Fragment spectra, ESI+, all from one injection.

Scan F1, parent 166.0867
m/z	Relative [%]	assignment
166.0879	32	C9H12NO2+ precursor
149.0579	5	C9H9O2+ loss of NH3
131.0466	5
121.0841	10
120.0806	100	C8H10N+ loss of CH2O2
Interpretation: C9H12NO2+; most likely C9H11NO2 as [M+H]+. No structure assigned. This scan alone may not settle the call. Confidence 0.84. tR 0.6 min.
Possible structures for C9H11NO2 [M+H]+ (probability): Phenylalanine, NC(Cc1ccccc1)C(=O)O 29%; something else 71%

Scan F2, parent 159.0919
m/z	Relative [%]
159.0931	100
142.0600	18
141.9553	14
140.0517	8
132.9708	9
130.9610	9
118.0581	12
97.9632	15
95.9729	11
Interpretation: Composition C10H11N2+; not identified further. This scan alone may not settle the call. tR 1.3 min.

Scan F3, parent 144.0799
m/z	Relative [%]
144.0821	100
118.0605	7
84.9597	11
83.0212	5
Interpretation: Composition C10H10N+; not identified further. This scan alone may not settle the call. tR 1.4 min.

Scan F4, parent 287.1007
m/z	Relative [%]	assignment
287.1038	100
271.0958	8
270.0806	5
263.0467	8
235.0495	5
217.0361	12
175.0282	6
159.0409	7
152.0358	11	C7H6NO3+
151.0402	7	C8H7O3+
123.0535	11
122.9964	10
Interpretation: [M+Na]+ of C13H16N2O4; a weak lead is Phenylacetylglutamine, NC(=O)CCC(NC(=O)Cc1ccccc1)C(=O)O or something close to it. This scan alone may not settle the call. Confidence 0.51. tR 2.2 min.
Possible structures for C13H16N2O4 [M+Na]+ (probability): Phenylacetylglutamine, NC(=O)CCC(NC(=O)Cc1ccccc1)C(=O)O 27%; something else 73%

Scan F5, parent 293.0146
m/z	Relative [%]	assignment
293.0162	100	C9H10N4NaO2S2+ precursor
273.0422	5
268.9824	5
268.9085	4
254.9072	5
226.9466	6
223.0296	6	C8H7N4O2S+ loss of CH3NaS
202.1046	7
201.9557	5
160.0617	41
Interpretation: Likely sulfamethizole, Cc1nnc(NS(=O)(=O)c2ccc(N)cc2)s1 (C9H10N4O2S2, [M+Na]+). Likely class: Benzene and substituted derivatives. This ion alone may not settle the call. Confidence 0.90. tR 2.5 min.

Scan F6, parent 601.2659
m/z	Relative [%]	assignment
601.2658	100	C33H37N4O7+ precursor
558.8188	10
411.1530	10	C22H23N2O6+
384.7173	15
369.8468	16
339.9912	10
329.1192	11	C22H17O3+
320.1231	11	C15H18N3O5+
301.1544	55	C17H21N2O3+
301.1184	90	C16H17N2O4+
300.1424	17	C14H22NO6+
286.1254	15
285.1131	11
272.8920	11
266.1188	10	C17H16NO2+
256.1119	16
255.1130	14	C15H15N2O2+
241.1357	10	C15H17N2O+
224.1043	14	C10H14N3O3+
216.8589	12
212.0981	10
209.1093	11	C14H13N2+
Interpretation: C33H37N4O7+; most likely C33H36N4O7 as [M+H]+. No structure assigned. Likely class: Tetrapyrroles and derivatives. This scan alone may not settle the call. Confidence 0.87. tR 2.9 min.

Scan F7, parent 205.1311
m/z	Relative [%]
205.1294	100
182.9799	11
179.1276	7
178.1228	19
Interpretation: Composition C10H18N2NaO+; not identified further. This scan alone may not settle the call. tR 3.0 min.

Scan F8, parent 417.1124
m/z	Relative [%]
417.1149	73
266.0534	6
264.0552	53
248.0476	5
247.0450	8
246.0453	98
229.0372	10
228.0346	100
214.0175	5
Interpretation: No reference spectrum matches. Tentative formulas, best first: C20H21N2O6S+ (score 0.09, explains 88%). tR 3.1 min.

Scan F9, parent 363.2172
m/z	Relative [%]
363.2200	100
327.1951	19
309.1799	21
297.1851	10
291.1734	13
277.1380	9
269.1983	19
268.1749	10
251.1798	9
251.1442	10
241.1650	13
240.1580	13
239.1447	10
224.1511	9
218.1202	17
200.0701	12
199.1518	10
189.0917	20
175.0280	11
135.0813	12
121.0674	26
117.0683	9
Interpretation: Composition C21H31O5+; not identified further. This scan alone may not settle the call. tR 3.1 min.

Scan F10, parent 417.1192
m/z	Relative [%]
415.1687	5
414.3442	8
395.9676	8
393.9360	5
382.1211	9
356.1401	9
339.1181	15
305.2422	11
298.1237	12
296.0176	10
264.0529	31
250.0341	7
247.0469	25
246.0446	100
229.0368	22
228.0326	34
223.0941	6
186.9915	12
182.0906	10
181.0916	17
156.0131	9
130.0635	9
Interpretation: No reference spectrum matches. Tentative formulas, best first: C20H19F2N4O2S+ (score 0.83, explains 89%). Top candidate: [M+H]+ of C20H18F2N4O2S. Under C20H19F2N4O2S+: main product ions: 339.1181 C19H19N2O2S+, 298.1237 C18H17FNO2+, 229.0368 C8H7F2N4S+, 130.0635 C9H8N+. tR 3.1 min.

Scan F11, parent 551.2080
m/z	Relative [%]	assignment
551.2028	25
549.2675	20
525.9223	7
515.8400	6
493.9976	10
476.0730	9
464.0224	8
463.3520	7
460.9915	10
440.2706	8
438.0803	7
436.9703	6
432.1800	8
418.8775	6
376.1838	26
375.1805	100
326.1411	13
312.8755	8
291.1037	6
234.8360	6
179.0192	10	C5H7O7+
124.0849	8
Interpretation: Best ion formula, uncertain: C25H36NaO12+. This scan alone may not settle the call. Confidence 0.80. tR 3.2 min.

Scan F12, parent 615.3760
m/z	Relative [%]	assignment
582.2411	11
579.3415	14
568.8849	15
561.3424	38	C32H49O8+ loss of 3 H2O
555.8286	12
539.9953	12
500.9945	12
439.3369	15	C26H47O5+
434.3316	17
422.3288	22
404.3402	23
403.3186	42	C26H43O3+
386.3170	28
385.3122	100	C26H41O2+
367.2998	19
315.1458	12	C15H23O7+
254.9282	15
213.1687	20
203.2215	11
184.1230	12
147.1153	11	C11H15+
80.9459	17
Interpretation: Best ion formula, uncertain: C32H55O11+. Confidence 0.54. tR 3.4 min.

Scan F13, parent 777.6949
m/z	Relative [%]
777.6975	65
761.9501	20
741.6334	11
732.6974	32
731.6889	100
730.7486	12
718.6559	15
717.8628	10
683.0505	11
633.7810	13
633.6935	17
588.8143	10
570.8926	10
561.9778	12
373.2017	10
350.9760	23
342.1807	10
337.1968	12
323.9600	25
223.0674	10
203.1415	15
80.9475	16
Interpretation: Composition C47H94NaO6+; not identified further. This scan alone may not settle the call. tR 3.4 min.

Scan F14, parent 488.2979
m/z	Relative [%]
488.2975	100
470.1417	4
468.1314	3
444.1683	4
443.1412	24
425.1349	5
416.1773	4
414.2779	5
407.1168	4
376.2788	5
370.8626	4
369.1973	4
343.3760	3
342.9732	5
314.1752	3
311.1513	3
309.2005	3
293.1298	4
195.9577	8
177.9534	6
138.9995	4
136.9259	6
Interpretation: Best ion formula, uncertain: C26H43NNaO6+. This scan alone may not settle the call. tR 3.4 min.

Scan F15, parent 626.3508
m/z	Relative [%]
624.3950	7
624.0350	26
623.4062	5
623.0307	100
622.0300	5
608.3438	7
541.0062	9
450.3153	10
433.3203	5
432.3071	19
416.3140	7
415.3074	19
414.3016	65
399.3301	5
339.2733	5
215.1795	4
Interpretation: C32H52NO11+; most likely C32H51NO11 as [M+H]+. No structure assigned. Some main peaks are unassigned, so the spectrum may be mixed. tR 3.4 min.

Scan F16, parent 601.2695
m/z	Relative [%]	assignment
601.2610	15	C33H37N4O7+ precursor
599.2695	6
585.2805	6
581.9576	6
581.2268	8
573.0146	6
529.9901	6
510.8833	7
473.1227	8
459.1682	6
408.2322	6
404.3383	7
388.3347	6
305.9312	6
303.1257	42
300.1351	16
299.1394	100	C17H19N2O3+
277.1334	7	C18H17N2O+
253.1281	6
211.0279	9
183.1080	6	C4H15N4O4+
170.0988	6
Interpretation: Best ion formula, uncertain: C33H37N4O7+. This scan alone may not settle the call. Confidence 0.77. tR 3.6 min.

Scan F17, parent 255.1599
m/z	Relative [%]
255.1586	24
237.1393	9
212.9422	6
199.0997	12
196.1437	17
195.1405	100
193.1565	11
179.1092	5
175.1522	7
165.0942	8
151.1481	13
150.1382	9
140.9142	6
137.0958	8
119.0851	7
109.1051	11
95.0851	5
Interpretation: Best ion formula, uncertain: C12H24NaO4+. This scan alone may not settle the call. Some main peaks are unassigned, so the spectrum may be mixed. tR 3.6 min.

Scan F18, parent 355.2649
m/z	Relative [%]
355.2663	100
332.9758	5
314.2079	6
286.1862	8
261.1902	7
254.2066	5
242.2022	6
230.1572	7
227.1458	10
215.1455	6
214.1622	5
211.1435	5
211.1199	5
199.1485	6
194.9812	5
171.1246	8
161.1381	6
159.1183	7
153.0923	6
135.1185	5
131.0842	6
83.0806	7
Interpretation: Best ion formula, uncertain: C24H35O2+. This scan alone may not settle the call. tR 3.7 min.

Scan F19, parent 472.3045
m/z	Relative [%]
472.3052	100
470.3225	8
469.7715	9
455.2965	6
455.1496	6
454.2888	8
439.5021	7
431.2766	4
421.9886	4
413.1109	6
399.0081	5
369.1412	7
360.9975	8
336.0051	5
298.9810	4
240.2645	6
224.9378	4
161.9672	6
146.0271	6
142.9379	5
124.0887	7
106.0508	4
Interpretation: Composition C26H43NNaO5+; not identified further. This ion alone may not settle the call. tR 3.7 min.

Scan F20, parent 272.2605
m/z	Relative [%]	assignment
272.2587	52	C16H34NO2+ precursor
266.9204	6
255.2434	9
255.2102	5
254.2494	100	C16H32NO+ loss of H2O
248.1242	5
214.0841	5
Interpretation: Best ion formula, uncertain: C16H34NO2+. Confidence 0.72. tR 3.7 min.
Possible structures for C16H33NO2 [M+H]+ (probability): 3-dehydrohexadecasphinganine, CCCCCCCCCCCCCC(=O)C(N)CO 9%; something else 91%

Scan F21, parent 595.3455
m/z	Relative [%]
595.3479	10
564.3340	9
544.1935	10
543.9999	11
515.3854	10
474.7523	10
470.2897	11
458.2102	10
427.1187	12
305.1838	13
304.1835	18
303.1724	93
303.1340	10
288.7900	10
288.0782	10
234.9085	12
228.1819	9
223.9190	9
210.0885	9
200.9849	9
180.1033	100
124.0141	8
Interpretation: Best ion formula, uncertain: C33H45N4O6+. What was isolated is the M+2 isotope of that ion. Confidence 0.60. tR 3.7 min.

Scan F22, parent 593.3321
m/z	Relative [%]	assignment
593.3340	13	C33H45N4O6+ precursor
565.1938	13
524.7386	7
505.1780	14
504.2770	8	C31H38NO5+ loss of C2H7N3O
489.7441	10
480.4966	7
468.2573	10	C31H34NO3+
403.2561	8
403.1899	11
346.8309	8
343.1601	10	C14H23N4O6+
305.2029	9	C21H25N2+
305.1367	9
305.0168	8
304.1916	10	C18H26NO3+
304.1754	9
303.1716	100
181.0948	9
180.1009	48	C10H14NO2+
120.0836	10
103.0727	9
Interpretation: C33H45N4O6+; most likely C33H44N4O6 as [M+H]+. No structure assigned. Likely class: Tetrapyrroles and derivatives. Confidence 0.89. tR 3.8 min.
Possible structures for C33H44N4O6 [M+H]+ (probability): Urobilinogen, CCC1=C(C)C(Cc2[nH]c(Cc3[nH]c(CC4NC(=O)C(C)=C4CC)c(C)c3CCC(=O)O)c(CCC(=O)O)c2C)NC1=O 47%; CCC1=C(C)C(Cc2[nH]c(Cc3[nH]c(CC4NC(=O)C(CC)=C4C)c(C)c3CCC(=O)O)c(CCC(=O)O)c2C)NC1=O 7%; something else 46%

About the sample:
Source: Homo sapiens
Instrument: maXis
Preparation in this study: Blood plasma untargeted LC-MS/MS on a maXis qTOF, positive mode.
This injection: clinical group: before antibiotics; treatment: probe drugs (omeprazole, dextromethorphan, caffeine, midazolam); material: blood plasma; method: LC-MS/MS positive mode maXis; time: 005 min after dosing
Data set: INN - Drug Metabolism Blood
MassIVE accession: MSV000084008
